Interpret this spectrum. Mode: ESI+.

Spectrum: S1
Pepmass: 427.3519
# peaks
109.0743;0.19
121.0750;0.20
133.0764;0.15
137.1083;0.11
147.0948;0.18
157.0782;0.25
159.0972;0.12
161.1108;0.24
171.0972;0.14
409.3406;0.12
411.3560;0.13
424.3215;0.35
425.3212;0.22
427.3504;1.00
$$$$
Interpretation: Mass differences fit H2O to 409.3406. Fragments with one fitting formula: 133.0764 C8H9N2+. No formula scored well. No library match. RT 6.9 min.

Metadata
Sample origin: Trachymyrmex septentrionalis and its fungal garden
Acquired on: impact HD
This injection: material: fungus garden; extract: dichloromethane:methanol 2:1; latitude and longitude as deposited: 39.73 N, 74.69 W
Study: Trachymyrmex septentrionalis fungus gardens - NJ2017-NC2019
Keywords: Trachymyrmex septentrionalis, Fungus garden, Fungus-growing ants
